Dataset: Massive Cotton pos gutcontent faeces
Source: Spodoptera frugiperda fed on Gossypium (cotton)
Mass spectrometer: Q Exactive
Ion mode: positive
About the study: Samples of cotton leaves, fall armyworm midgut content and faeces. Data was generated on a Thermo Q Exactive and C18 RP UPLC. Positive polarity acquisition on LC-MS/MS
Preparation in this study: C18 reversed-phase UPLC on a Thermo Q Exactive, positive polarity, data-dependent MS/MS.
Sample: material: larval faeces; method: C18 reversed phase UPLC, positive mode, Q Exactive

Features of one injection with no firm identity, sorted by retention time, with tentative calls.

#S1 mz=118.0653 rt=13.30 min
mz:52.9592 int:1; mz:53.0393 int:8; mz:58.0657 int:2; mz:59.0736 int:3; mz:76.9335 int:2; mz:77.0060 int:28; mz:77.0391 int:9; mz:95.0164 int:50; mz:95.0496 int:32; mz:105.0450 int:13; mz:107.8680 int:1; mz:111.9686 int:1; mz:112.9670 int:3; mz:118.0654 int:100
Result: Best ion formula, uncertain: C8H8N+. The call may need more than this one scan.

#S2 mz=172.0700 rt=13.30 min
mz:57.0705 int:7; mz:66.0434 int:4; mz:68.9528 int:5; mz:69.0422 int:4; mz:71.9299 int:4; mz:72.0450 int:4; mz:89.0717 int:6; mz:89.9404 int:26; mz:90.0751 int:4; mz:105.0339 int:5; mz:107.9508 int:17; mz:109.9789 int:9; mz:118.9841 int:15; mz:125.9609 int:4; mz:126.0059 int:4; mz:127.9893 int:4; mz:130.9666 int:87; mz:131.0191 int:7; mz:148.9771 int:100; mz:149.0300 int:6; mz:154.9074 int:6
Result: Fragments with one fitting formula: 89.0717 C3H9N2O+.

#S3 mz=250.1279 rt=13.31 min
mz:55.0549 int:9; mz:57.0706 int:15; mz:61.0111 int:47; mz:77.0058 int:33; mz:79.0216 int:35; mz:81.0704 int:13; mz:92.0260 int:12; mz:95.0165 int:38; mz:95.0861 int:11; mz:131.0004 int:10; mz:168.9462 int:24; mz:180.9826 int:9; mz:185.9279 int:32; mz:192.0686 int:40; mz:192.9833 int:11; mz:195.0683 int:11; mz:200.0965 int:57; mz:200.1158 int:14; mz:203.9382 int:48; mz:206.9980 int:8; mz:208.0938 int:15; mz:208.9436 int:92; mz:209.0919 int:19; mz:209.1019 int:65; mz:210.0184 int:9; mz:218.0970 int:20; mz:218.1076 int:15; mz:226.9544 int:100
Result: Fragments with one fitting formula: 95.0861 C7H11+, 81.0704 C6H9+, 57.0706 C4H9+, 55.0549 C4H7+.

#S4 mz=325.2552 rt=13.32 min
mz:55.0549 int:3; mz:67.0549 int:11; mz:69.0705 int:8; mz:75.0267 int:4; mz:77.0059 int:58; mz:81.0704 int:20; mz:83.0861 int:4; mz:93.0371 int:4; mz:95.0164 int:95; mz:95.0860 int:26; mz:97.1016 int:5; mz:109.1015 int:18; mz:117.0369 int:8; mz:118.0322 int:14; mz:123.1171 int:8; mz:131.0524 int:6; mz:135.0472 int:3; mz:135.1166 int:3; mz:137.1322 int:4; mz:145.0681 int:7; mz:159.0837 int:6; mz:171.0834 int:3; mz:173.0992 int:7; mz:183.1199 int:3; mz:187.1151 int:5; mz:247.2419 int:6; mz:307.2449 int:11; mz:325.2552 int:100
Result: Losses from the precursor: H2O to 307.2449. Fragments with one fitting formula: 123.1171 C9H15+, 109.1015 C8H13+, 97.1016 C7H13+, 95.0860 C7H11+, 81.0704 C6H9+, 69.0705 C5H9+, 67.0549 C5H7+.

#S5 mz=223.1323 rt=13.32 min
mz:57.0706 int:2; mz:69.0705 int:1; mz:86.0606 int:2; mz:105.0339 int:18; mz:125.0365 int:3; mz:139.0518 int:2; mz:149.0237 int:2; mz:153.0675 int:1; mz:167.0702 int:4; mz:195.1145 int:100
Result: Composition C13H19O3+; not identified further. This scan alone may not settle the call. Some main peaks are unassigned, so the spectrum may be mixed.

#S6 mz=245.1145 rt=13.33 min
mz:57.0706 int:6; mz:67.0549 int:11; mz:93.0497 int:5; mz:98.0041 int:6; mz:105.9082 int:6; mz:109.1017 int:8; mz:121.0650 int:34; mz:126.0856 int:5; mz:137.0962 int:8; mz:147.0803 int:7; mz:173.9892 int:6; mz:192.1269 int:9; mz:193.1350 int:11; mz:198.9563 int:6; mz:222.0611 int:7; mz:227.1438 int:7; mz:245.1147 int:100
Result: Likely formula C13H18O3 ([M+Na]+, ion C13H18NaO3+). This ion alone may not settle the call. Estimated probability 0.74.
Assigned peaks: m/z 57.0706 C4H9+ loss of C9H9NaO3; m/z 67.0549 C5H7+ loss of C8H11NaO3; m/z 109.1017 C8H13+ loss of C5H5NaO3; m/z 121.0650 C8H9O+ loss of C5H9NaO2; m/z 137.0962 C9H13O+ loss of C4H5NaO2; m/z 147.0803 C10H11O+ loss of C3H7NaO2; m/z 245.1147 precursor

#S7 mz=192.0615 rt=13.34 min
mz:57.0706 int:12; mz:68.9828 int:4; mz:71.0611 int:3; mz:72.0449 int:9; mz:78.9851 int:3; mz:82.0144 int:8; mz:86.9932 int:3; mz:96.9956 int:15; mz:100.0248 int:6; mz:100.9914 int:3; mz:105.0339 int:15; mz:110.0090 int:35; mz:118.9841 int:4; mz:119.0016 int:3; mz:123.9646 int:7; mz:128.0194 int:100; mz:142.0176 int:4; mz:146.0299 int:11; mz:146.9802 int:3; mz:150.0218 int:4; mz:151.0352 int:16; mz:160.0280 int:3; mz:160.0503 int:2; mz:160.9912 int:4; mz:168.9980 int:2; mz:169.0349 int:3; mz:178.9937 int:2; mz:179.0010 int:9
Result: No annotation.

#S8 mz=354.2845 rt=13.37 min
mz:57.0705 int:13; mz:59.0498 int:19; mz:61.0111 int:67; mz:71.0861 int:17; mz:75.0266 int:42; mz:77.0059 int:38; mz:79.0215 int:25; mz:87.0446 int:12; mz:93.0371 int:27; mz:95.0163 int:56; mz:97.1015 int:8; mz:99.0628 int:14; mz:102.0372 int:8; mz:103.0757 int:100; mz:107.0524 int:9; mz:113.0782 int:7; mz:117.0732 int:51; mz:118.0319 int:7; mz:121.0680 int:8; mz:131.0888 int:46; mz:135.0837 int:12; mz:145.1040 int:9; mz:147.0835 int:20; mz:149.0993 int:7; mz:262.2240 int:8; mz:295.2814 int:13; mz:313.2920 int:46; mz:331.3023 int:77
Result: Best ion formula, uncertain: C17H40NO6+. The call may need more than this one scan. Some main peaks are unassigned, so the spectrum may be mixed.

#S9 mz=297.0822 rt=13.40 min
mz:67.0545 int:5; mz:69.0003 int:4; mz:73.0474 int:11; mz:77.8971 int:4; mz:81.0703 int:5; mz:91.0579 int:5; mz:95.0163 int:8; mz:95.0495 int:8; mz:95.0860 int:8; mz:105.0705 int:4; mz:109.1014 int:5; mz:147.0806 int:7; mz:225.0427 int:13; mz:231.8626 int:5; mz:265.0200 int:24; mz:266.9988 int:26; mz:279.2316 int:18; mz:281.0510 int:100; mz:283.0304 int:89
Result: Reads as iron adduct ion (FeC10H25O4S+). Estimated probability 0.68.

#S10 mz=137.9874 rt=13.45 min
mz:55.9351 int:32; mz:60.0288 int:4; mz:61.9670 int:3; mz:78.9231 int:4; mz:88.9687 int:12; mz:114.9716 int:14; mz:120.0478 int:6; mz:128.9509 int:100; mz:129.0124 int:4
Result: Likely inorganic or metal-containing ion. Estimated probability 0.80.

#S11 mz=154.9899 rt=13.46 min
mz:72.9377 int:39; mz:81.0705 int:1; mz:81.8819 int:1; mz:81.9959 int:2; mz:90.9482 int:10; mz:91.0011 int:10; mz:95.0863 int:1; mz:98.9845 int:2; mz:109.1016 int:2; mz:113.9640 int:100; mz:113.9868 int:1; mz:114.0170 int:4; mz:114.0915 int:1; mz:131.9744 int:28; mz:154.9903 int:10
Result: Likely inorganic or metal-containing ion. Estimated probability 0.80.

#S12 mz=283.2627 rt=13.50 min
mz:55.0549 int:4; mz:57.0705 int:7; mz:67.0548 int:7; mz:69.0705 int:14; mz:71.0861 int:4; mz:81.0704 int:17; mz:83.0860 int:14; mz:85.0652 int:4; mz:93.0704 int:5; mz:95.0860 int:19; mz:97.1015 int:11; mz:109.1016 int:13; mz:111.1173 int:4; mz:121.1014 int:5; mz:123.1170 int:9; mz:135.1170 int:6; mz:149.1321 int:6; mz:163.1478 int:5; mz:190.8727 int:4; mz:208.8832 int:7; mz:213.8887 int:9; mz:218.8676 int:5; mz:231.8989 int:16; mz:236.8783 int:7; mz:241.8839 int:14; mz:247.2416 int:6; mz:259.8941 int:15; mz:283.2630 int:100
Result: Likely formula C18H34O2 ([M+H]+, ion C18H35O2+). Estimated probability 0.72.
Assigned peaks: m/z 55.0549 C4H7+; m/z 57.0705 C4H9+; m/z 67.0548 C5H7+; m/z 69.0705 C5H9+; m/z 71.0861 C5H11+; m/z 81.0704 C6H9+; m/z 83.0860 C6H11+; m/z 85.0652 C5H9O+ loss of C13H26O; m/z 93.0704 C7H9+ loss of C11H26O2; m/z 95.0860 C7H11+ loss of C11H24O2; m/z 97.1015 C7H13+ loss of C11H22O2; m/z 109.1016 C8H13+ loss of C10H22O2; m/z 111.1173 C8H15+ loss of C10H20O2; m/z 121.1014 C9H13+ loss of C9H22O2; m/z 123.1170 C9H15+ loss of C9H20O2; m/z 135.1170 C10H15+ loss of C8H20O2; m/z 149.1321 C11H17+ loss of C7H18O2; m/z 283.2630 precursor

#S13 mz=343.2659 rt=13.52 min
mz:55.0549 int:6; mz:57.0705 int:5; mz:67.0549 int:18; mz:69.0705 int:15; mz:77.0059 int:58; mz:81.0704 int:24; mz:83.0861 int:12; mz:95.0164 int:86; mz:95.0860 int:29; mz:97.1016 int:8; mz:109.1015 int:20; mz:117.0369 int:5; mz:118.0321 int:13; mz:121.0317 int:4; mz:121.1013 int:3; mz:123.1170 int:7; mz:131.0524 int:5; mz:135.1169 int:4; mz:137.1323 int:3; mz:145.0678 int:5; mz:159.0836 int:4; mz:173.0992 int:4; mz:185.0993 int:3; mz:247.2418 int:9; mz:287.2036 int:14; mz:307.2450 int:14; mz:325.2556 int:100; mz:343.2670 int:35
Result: Likely formula C20H38O2S ([M+H]+, ion C20H39O2S+). Estimated probability 0.74.
Ranked candidates for C20H38O2S [M+H]+: CCCCCC=CCC=CCCCCCCCCS(=O)CCO (in silico) 18%; not listed 82%
Assigned peaks: m/z 55.0549 C4H7+; m/z 57.0705 C4H9+; m/z 67.0549 C5H7+; m/z 69.0705 C5H9+; m/z 77.0059 C2H5OS+; m/z 81.0704 C6H9+; m/z 83.0861 C6H11+; m/z 95.0164 C2H7O2S+; m/z 95.0860 C7H11+; m/z 97.1016 C7H13+; m/z 109.1015 C8H13+; m/z 117.0369 C5H9OS+; m/z 123.1170 C9H15+; m/z 131.0524 C6H11OS+; m/z 145.0678 C7H13OS+ loss of C13H26O; m/z 159.0836 C8H15OS+ loss of C12H24O; m/z 173.0992 C9H17OS+ loss of C11H22O; m/z 247.2418 C18H31+ loss of C2H8O2S; m/z 343.2670 precursor

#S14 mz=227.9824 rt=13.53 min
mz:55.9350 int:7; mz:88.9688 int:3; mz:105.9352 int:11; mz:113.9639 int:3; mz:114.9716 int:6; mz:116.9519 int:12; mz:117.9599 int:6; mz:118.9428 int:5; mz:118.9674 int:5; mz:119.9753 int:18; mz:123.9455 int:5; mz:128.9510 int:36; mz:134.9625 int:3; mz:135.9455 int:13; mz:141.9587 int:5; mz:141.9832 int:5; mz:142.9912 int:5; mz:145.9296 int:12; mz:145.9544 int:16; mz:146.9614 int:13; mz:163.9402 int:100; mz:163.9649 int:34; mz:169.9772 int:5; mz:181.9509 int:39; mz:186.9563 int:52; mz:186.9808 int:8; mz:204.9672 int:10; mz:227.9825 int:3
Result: Likely inorganic or metal-containing ion. Estimated probability 0.80.

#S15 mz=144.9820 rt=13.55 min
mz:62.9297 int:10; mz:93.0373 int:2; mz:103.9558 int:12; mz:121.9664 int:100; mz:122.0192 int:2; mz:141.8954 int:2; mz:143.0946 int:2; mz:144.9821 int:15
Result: Likely inorganic or metal-containing ion. Estimated probability 0.80.

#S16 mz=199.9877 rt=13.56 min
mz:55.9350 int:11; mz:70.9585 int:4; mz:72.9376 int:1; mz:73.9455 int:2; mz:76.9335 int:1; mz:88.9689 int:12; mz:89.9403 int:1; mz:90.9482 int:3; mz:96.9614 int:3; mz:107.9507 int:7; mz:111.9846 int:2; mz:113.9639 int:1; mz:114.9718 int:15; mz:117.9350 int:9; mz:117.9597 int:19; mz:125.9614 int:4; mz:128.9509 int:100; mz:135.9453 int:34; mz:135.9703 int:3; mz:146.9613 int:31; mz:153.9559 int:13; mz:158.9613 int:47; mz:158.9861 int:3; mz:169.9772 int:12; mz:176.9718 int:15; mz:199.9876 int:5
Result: Likely inorganic or metal-containing ion. Estimated probability 0.80.

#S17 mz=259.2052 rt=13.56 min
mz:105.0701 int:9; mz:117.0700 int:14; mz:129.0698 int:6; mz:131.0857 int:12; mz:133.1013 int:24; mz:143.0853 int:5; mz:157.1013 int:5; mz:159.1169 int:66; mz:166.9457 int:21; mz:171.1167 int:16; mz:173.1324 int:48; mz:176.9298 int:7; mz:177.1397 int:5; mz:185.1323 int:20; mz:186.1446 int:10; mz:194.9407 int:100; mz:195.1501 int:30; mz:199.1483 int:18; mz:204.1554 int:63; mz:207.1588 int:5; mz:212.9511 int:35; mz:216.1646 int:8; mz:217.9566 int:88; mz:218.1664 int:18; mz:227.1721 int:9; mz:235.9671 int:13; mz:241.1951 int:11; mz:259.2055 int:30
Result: Composition C18H27O+; not identified further. Some main peaks are unassigned, so the spectrum may be mixed.

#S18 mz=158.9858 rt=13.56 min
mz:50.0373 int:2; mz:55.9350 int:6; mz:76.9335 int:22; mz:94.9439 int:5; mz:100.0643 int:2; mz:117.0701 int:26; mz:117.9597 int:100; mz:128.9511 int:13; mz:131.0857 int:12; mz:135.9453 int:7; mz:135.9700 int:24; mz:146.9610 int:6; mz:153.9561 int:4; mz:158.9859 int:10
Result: Likely inorganic or metal-containing ion. Estimated probability 0.80.

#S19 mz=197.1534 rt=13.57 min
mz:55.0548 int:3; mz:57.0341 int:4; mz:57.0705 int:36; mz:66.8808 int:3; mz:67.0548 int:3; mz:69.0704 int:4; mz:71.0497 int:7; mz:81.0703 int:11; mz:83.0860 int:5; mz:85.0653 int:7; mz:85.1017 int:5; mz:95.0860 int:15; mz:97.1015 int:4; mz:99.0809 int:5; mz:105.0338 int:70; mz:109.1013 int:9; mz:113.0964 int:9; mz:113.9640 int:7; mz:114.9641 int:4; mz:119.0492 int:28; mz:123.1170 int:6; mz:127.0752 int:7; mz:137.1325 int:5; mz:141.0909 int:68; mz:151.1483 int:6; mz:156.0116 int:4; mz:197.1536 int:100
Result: Composition C12H21O2+; not identified further. Estimated probability 1.00.
Assigned peaks: m/z 55.0548 C4H7+ loss of C8H14O2; m/z 57.0341 C3H5O+ loss of C9H16O; m/z 57.0705 C4H9+ loss of C8H12O2; m/z 67.0548 C5H7+ loss of C7H14O2; m/z 69.0704 C5H9+ loss of C7H12O2; m/z 71.0497 C4H7O+ loss of C8H14O; m/z 81.0703 C6H9+ loss of C6H12O2; m/z 83.0860 C6H11+ loss of C6H10O2; m/z 85.0653 C5H9O+ loss of C7H12O; m/z 85.1017 C6H13+ loss of C6H8O2; m/z 95.0860 C7H11+ loss of C5H10O2; m/z 97.1015 C7H13+ loss of C5H8O2; m/z 99.0809 C6H11O+ loss of C6H10O; m/z 109.1013 C8H13+ loss of C4H8O2; m/z 113.0964 C7H13O+ loss of C5H8O; m/z 123.1170 C9H15+ loss of C3H6O2; m/z 127.0752 C7H11O2+ loss of C5H10; m/z 137.1325 C10H17+ loss of C2H4O2; m/z 141.0909 C8H13O2+ loss of C4H8; m/z 151.1483 C11H19+ loss of CH2O2; m/z 197.1536 precursor
